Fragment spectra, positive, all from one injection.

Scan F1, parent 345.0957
5–25 %	75.0265 230.0800 285.0741 304.2291
25–60 %	231.0643 [C13H11O4+] 257.0798 [C15H13O4+ (loss of C3H4O3)] 286.0821
> 60 %	271.0590 [C15H11O5+ (loss of C3H6O2)] 301.1057 [C17H17O5+ (loss of CO2)] 313.0691 [C17H13O6+ (loss of CH4O)]
Interpretation: Likely Trypacidin, COC(=O)C1=CC(=O)C=C(OC)C12Oc1cc(C)cc(OC)c1C2=O (C18H16O7, [M+H]+). Likely class: Benzofurans. Estimated probability 0.83. Observed at 8.7 min.
Possible structures for C18H16O7 [M+H]+ (probability): 0.83 Trypacidin, COC(=O)C1=CC(=O)C=C(OC)C12Oc1cc(C)cc(OC)c1C2=O | 0.17 not listed

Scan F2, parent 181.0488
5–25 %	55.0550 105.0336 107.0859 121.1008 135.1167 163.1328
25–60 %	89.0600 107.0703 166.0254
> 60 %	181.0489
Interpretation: Ion formula probably C9H9O4+. This scan alone may not settle the call. Observed at 8.7 min.

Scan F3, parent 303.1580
25–60 %	69.0704 [C5H9+] 113.0596 [C6H9O2+] 171.0803 [C12H11O+] 187.1121 [C13H15O+] 227.1435 [C16H19O+ (loss of C2H4O3)] 285.1854
> 60 %	111.1167 [C8H15+] 131.0853 [C10H11+] 185.1321 [C14H17+] 286.2190
Interpretation: Ion formula probably C18H23O4+. Estimated probability 0.78. Observed at 8.7 min.

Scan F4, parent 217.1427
5–25 %	67.0548 [C5H7+] 79.0547 [C6H7+] 83.0859 [C6H11+] 93.0701 [C7H9+] 153.0906 [C9H13O2+ (loss of C2H8O2)] 217.1427 [C11H21O4+ precursor]
25–60 %	107.0856 [C8H11+] 135.0801 [C9H11O+ (loss of C2H10O3)]
> 60 %	97.1014 [C7H13+] 125.0959 [C8H13O+ (loss of C3H8O3)]
Interpretation: Tentatively azelaic acid monoethyl ester, CCOC(=O)CCCCCCCC(=O)O (C11H20O4, [M+H]+). Estimated probability 0.54. Observed at 8.7 min.
Possible structures for C11H20O4 [M+H]+ (probability): 0.54 azelaic acid monoethyl ester, CCOC(=O)CCCCCCCC(=O)O | 0.03 Undecanedioic acid, O=C(O)CCCCCCCCCC(=O)O | 0.43 not listed

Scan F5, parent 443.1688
25–60 %	191.0702 [C11H11O3+] 223.1467 249.1271 [C18H17O+] 263.1421 [C19H19O+] 279.1379 [C19H19O2+] 321.1479 [C21H21O3+]
> 60 %	85.0288 [C4H5O2+] 199.0865 251.1422 [C18H19O+] 367.1524 [C22H23O5+ (loss of C2H4O3)]
Interpretation: Likely berkeleyacetal C, CC1OC2OC(=O)C3(C)CC4C5(CO5)C5=CC(=O)OC(C)(C)C5=CC(=O)C4(C)C(C1=O)C23 or a close isomer (C24H26O8, [M+H]+). Likely class: Furopyrans. Estimated probability 0.77. Observed at 8.7 min.
Possible structures for C24H26O8 [M+H]+ (probability): 0.44 berkeleyacetal C, CC1OC2OC(=O)C3(C)CC4C5(CO5)C5=CC(=O)OC(C)(C)C5=CC(=O)C4(C)C(C1=O)C23 | 0.56 not listed

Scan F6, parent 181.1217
5–25 %	55.0547 [C4H7+] 89.0599 93.0697 [C7H9+ (loss of C4H8O2)] 107.0704 107.0853 [C8H11+ (loss of C3H6O2)] 121.1008 [C9H13+ (loss of C2H4O2)] 135.1163 [C10H15+ (loss of CH2O2)] 163.1115 [C11H15O+ (loss of H2O)] 166.0256
> 60 %	181.1216 [C11H17O2+ precursor]
Interpretation: C11H17O2+; most likely C11H16O2 as [M+H]+. No structure assigned. Estimated probability 0.84. Observed at 8.7 min.

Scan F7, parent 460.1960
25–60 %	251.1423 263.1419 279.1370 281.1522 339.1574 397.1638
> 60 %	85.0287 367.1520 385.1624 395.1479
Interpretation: Reads as calcium adduct ion (CaC18H34N3O8+). Estimated probability 0.59. Observed at 8.8 min.

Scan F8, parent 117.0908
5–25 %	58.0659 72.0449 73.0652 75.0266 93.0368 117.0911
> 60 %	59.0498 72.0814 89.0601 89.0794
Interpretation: Ion formula probably C6H13O2+. Observed at 8.8 min.

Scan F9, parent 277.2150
5–25 %	93.0700 [C7H9+] 115.0389 137.0956 [C9H13O+]
25–60 %	121.1010 [C9H13+] 123.0802 [C8H11O+] 177.1268 [C12H17O+] 213.1631 [C16H21+ (loss of C2H8O2)] 231.1736 [C16H23O+ (loss of C2H6O)]
> 60 %	157.0491 277.2157 [C18H29O2+ precursor]
Interpretation: Ion formula C18H29O2+; adduct and structure open. Estimated probability 0.98. Observed at 8.8 min.

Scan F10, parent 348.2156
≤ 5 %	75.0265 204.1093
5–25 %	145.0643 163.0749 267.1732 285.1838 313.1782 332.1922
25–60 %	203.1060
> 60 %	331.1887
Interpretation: C20H30NO4+; most likely C20H26O4 as [M+NH4]+. No structure assigned. Observed at 8.8 min.

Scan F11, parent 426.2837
5–25 %	107.0855 [C8H11+] 126.0549 [C6H8NO2+] 186.0758 [C8H12NO4+]
25–60 %	81.0703 [C6H9+] 135.1164 [C10H15+] 149.1320 [C11H17+] 205.1943 [C15H25+]
> 60 %	95.0858 [C7H11+] 109.1012 [C8H13+] 138.0545 [C7H8NO2+]
Interpretation: C23H40NO6+; most likely C23H39NO6 as [M+H]+. No structure assigned. Estimated probability 0.84. Observed at 8.8 min.
Possible structures for C23H39NO6 [M+H]+ (probability): 0.10 Brasilane A, CC(=O)NC1C(OCC(C)=C2CC(C)(C)CC3C(C)CCC23)OC(CO)C(O)C1O | 0.07 CC(=O)NC1C(OCC2=C(C)CCC3C(C)(C)CCCC23C)OC(CO)C(O)C1O (in silico) | 0.03 Trichaspside A, CC(=O)NC1C(OC2(C)C=CC(C(C)CCC=C(C)C)CC2)OC(CO)C(O)C1O | 0.03 C=C1CCCC2(C)CCC(C(C)C)C(OC3OC(CO)C(O)C(O)C3NC(C)=O)C12 (in silico) | 0.77 not listed

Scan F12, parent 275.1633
25–60 %	67.0548 [C5H7+] 81.0703 [C6H9+] 93.0701 [C7H9+] 107.0856 [C8H11+] 121.1010 [C9H13+] 137.0956 [C9H13O+] 177.1269 [C12H17O+ (loss of C5H6O2)] 213.1632 [C16H21+ (loss of CH2O3)] 231.1739 [C16H23O+ (loss of CO2)]
> 60 %	157.0491
Interpretation: Ion formula probably C17H23O3+. Estimated probability 0.81. Observed at 8.8 min.

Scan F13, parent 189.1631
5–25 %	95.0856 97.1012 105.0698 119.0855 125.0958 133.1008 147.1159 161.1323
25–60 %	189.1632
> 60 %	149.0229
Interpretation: Ion formula C14H21+; adduct and structure open. Observed at 8.8 min.

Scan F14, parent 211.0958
≤ 5 %	165.1268
5–25 %	73.0288 [C3H5O2+] 180.0730 193.1215
25–60 %	109.0647 [C7H9O+] 165.0905 [C10H13O2+ (loss of CH2O2)]
> 60 %	137.0592 [C8H9O2+ (loss of C3H6O2)] 179.0696 [C10H11O3+ (loss of CH4O)]
Interpretation: Tentatively methyl 3-p-anisoloxypropionate, COC(=O)CCOc1ccc(OC)cc1 (C11H14O4, [M+H]+). Estimated probability 0.67. Observed at 8.8 min.
Possible structures for C11H14O4 [M+H]+ (probability): 0.67 methyl 3-p-anisoloxypropionate, COC(=O)CCOc1ccc(OC)cc1 | 0.11 Dimethyl carbate, COC(=O)C1C2C=CC(C2)C1C(=O)OC | 0.22 not listed

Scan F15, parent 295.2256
25–60 %	57.0706 [C4H9+] 67.0548 [C5H7+] 81.0704 [C6H9+] 107.0856 [C8H11+] 109.1012 [C8H13+] 125.0959 [C8H13O+] 137.0956 [C9H13O+] 157.0490 277.2196
> 60 %	276.1952
Interpretation: Ion formula C18H31O3+; adduct and structure open. Estimated probability 0.99. Observed at 8.8 min.

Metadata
The study covers: Bacteria, Fungi
MS platform: Q Exactive Plus
Material: building material coupon swab
Setting: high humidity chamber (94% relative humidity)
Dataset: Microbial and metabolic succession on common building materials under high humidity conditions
